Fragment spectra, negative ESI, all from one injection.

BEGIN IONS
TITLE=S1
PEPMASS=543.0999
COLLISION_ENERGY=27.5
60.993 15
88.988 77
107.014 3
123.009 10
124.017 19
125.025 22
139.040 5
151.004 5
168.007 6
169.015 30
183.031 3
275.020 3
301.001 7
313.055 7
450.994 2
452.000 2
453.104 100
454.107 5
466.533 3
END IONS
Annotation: Fragments with one fitting formula: 139.040 C7H7O3-, 125.025 C6H5O3-.

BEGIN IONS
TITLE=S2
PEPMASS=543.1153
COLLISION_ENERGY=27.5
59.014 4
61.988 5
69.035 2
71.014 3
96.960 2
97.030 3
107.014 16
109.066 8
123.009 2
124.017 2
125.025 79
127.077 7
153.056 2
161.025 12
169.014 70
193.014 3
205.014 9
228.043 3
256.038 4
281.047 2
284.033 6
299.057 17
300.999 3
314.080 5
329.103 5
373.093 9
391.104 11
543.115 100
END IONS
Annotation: Likely formula C26H24O13 ([M-H]-, ion C26H23O13-). Confidence 0.84.
Fragment ions: m/z 543.115 C26H23O13- (precursor); m/z 391.104 C19H19O9-; m/z 373.093 C19H17O8-; m/z 329.103 C18H17O6-; m/z 299.057 C16H11O6-; m/z 169.014 C7H5O5-; m/z 161.025 C9H5O3-; m/z 127.077 C7H11O2-; m/z 125.025 C6H5O3-; m/z 109.066 C7H9O-; m/z 71.014 C3H3O2-; m/z 59.014 C2H3O2-

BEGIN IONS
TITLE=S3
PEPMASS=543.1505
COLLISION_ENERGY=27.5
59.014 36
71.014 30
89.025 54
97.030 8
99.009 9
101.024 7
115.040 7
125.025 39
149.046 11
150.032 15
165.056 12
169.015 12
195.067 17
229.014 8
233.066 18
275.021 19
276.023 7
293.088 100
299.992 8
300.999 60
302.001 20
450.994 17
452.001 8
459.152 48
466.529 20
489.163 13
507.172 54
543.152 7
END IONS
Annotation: Fragments with one fitting formula: 149.046 C5H9O5-, 125.025 C6H5O3-, 115.040 C5H7O3-, 101.024 C4H5O3-, 99.009 C4H3O3-, 97.030 C5H5O2-, 89.025 C3H5O3-, 71.014 C3H3O2-, 59.014 C2H3O2-. Commonly read as 89.025 (lactate), though other structures fit.

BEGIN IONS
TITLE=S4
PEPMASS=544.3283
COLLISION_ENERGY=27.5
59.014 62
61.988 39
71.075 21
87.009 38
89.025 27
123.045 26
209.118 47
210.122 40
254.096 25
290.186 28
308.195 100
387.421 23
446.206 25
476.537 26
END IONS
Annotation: Fragments with one fitting formula: 123.045 C7H7O2-, 89.025 C3H5O3-, 87.009 C3H3O3-, 59.014 C2H3O2-. Commonly read as 89.025 (lactate), though other structures fit.

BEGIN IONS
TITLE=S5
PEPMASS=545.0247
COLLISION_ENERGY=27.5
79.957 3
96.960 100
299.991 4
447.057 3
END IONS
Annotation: Ranked ion formulas (unconfirmed): C20H17O16S- (score 0.21, explains 100%).

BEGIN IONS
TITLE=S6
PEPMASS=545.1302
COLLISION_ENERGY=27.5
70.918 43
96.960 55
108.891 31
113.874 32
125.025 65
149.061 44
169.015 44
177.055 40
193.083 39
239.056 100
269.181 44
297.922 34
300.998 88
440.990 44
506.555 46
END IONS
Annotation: Best ion formula, uncertain: C26H25O13-.

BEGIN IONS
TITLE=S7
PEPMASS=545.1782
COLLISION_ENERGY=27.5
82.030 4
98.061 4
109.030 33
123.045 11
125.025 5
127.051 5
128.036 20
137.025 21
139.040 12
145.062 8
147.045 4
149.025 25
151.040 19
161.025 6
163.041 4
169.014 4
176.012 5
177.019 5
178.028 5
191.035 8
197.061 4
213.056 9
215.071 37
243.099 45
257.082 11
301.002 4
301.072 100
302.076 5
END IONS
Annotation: Fragments with one fitting formula: 145.062 C5H9N2O3-, 139.040 C7H7O3-, 128.036 C5H6NO3-, 123.045 C7H7O2-, 109.030 C6H5O2-. Ranked ion formulas (unconfirmed): C26H29N2O11- (score 0.35, explains 100%).

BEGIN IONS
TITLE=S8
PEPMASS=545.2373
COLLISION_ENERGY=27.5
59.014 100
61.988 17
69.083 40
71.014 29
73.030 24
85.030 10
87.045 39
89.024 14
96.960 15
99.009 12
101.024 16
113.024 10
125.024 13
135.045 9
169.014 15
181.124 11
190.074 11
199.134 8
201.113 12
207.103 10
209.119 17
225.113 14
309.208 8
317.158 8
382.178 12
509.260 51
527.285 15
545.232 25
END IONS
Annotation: Losses from the precursor: HCl to 509.260. Fragments with one fitting formula: 125.024 C6H5O3-, 113.024 C5H5O3-, 101.024 C4H5O3-, 99.009 C4H3O3-, 89.024 C3H5O3-, 87.045 C4H7O2-, 85.030 C4H5O2-, 73.030 C3H5O2-, 71.014 C3H3O2-, 59.014 C2H3O2-.

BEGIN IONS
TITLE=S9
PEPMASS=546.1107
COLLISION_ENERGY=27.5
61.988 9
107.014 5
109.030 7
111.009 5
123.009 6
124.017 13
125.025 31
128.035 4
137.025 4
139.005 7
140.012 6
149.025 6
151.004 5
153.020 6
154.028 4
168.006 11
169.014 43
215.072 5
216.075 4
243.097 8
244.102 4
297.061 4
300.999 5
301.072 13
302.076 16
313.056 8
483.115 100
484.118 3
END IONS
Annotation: Best ion formula, uncertain: C21H24NO16-.

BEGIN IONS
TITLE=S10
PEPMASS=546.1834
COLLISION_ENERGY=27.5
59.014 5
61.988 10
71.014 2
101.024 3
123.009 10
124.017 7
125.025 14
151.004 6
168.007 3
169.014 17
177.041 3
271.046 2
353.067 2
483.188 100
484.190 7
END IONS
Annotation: Best ion formula, uncertain: C23H32NO14-.

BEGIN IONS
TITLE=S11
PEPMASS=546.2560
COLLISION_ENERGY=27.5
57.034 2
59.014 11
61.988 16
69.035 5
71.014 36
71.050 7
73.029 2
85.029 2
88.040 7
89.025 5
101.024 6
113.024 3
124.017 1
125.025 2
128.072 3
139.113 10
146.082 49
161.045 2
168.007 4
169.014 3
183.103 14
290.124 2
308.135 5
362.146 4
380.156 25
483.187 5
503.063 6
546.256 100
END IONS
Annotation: Best ion formula, uncertain: C25H40NO12-. Confidence 0.85.
Fragment ions: m/z 546.256 C25H40NO12- (precursor); m/z 483.187 C23H31O11- loss of C2H9NO; m/z 380.156 C15H26NO10-; m/z 362.146 C15H24NO9-; m/z 308.135 C12H22NO8-; m/z 183.103 C10H15O3-; m/z 169.014 C7H5O5-; m/z 146.082 C6H12NO3-; m/z 139.113 C9H15O-; m/z 128.072 C6H10NO2-; m/z 125.025 C6H5O3-; m/z 113.024 C5H5O3-; m/z 101.024 C4H5O3-; m/z 89.025 C3H5O3-; m/z 88.040 C3H6NO2-; m/z 85.029 C4H5O2-; m/z 73.029 C3H5O2-; m/z 71.050 C4H7O-; m/z 71.014 C3H3O2-; m/z 69.035 C4H5O-; m/z 59.014 C2H3O2-; m/z 57.034 C3H5O-

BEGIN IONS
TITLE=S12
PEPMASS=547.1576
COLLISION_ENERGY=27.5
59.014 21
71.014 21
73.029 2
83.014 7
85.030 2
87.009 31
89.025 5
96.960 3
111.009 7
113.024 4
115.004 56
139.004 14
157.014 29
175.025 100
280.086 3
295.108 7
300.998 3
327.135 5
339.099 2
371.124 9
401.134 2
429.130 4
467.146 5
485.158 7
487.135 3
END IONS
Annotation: Best ion formula, uncertain: C25H27N2O12-. Confidence 0.71.
Fragment ions: m/z 485.158 C24H25N2O9- loss of CH2O3; m/z 467.146 C24H23N2O8- loss of CH4O4; m/z 371.124 C19H19N2O6-; m/z 327.135 C18H19N2O4-; m/z 295.108 C17H15N2O3-; m/z 175.025 C6H7O6-; m/z 157.014 C6H5O5-; m/z 115.004 C4H3O4-; m/z 111.009 C5H3O3-; m/z 89.025 C3H5O3-; m/z 87.009 C3H3O3-; m/z 83.014 C4H3O2-; m/z 71.014 C3H3O2-; m/z 59.014 C2H3O2-

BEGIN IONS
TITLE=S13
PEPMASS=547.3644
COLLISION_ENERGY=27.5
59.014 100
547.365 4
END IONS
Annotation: Likely formula C32H52O7 ([M-H]-, ion C32H51O7-). Confidence 0.72.
Fragment ions: m/z 547.365 C32H51O7- (precursor); m/z 59.014 C2H3O2-

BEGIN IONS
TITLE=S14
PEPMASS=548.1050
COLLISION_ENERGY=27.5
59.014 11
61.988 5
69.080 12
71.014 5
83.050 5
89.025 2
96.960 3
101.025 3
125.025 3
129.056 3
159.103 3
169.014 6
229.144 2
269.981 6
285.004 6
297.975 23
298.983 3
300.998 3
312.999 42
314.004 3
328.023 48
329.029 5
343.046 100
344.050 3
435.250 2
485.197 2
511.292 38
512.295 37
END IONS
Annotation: Ranked ion formulas (unconfirmed): C16H28N3O14P2- (score 0.63, explains 76%). Under C16H28N3O14P2-: fragments: 343.046 C9H17N2O8P2-, 312.999 C7H11N2O8P2-, 269.981 C9H5NO7P-, 169.014 C7H5O5-, 83.050 C5H7O-, 71.014 C3H3O2-, 59.014 C2H3O2-.

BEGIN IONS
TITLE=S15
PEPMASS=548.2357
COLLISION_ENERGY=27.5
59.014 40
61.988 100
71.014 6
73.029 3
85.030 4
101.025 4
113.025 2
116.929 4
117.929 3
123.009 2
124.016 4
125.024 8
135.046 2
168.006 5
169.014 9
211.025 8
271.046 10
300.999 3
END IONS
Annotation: Best ion formula, uncertain: C24H38NO13-. Confidence 0.57.
Fragment ions: m/z 271.046 C11H11O8-; m/z 211.025 C9H7O6-; m/z 169.014 C7H5O5-; m/z 125.024 C6H5O3-; m/z 85.030 C4H5O2-; m/z 71.014 C3H3O2-; m/z 59.014 C2H3O2-

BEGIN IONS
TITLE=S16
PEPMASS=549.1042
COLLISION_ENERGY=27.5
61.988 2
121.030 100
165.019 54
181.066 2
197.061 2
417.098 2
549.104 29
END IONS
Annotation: [M-H]- of C28H22O12; a weak lead is O=C(O)c1ccc(C(=O)OCCOC(=O)c2ccc(C(=O)OCCOC(=O)c3ccc(C(=O)O)cc3)cc2)cc1 or something close to it. Confidence 0.50.
Candidates for C28H22O12 [M-H]-, with the chance of each: O=C(O)c1ccc(C(=O)OCCOC(=O)c2ccc(C(=O)OCCOC(=O)c3ccc(C(=O)O)cc3)cc2)cc1 (0.38); something else (0.62)
Fragment ions: m/z 549.104 C28H21O12- (precursor); m/z 165.019 C8H5O4-; m/z 121.030 C7H5O2-

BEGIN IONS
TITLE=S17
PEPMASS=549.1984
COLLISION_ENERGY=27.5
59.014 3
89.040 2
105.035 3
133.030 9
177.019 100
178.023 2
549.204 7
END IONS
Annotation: Ranked ion formulas (unconfirmed): C28H29N4O8- (score 0.18, explains 94%).

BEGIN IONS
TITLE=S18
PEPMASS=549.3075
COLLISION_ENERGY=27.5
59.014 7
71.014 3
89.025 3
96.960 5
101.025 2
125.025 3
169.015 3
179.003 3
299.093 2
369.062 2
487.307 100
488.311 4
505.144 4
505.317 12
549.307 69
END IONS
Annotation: Likely formula C30H46O9 ([M-H]-, ion C30H45O9-). Confidence 0.79.
Fragment ions: m/z 549.307 C30H45O9- (precursor); m/z 505.317 C29H45O7- loss of CO2; m/z 487.307 C29H43O6- loss of CH2O3; m/z 59.014 C2H3O2-

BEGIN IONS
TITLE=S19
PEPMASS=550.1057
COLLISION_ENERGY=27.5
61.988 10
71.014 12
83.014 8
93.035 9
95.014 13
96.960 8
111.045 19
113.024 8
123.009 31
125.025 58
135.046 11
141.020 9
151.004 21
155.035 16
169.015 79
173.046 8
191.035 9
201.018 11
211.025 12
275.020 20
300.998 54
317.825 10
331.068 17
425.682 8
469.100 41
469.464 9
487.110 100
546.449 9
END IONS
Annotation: Ranked ion formulas (unconfirmed): C20H24NO17- (score 0.81, explains 93%). If right, neutral C20H25NO17, [M-H]-. Under C20H24NO17-: main product ions: 331.068 C13H15O10-, 275.020 C13H7O7-, 211.025 C9H7O6-, 191.035 C10H7O4-, 173.046 C7H9O5-, 169.015 C7H5O5-, 155.035 C7H7O4-, 141.020 C6H5O4-, 135.046 C8H7O2-, 125.025 C6H5O3-, 113.024 C5H5O3-, 111.045 C6H7O2-, 95.014 C5H3O2-, 93.035 C6H5O-, 83.014 C4H3O2-, 71.014 C3H3O2-.

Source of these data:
Organism listed for the study: Stachyurus yunnanensis
Acquired on: Q Exactive
Data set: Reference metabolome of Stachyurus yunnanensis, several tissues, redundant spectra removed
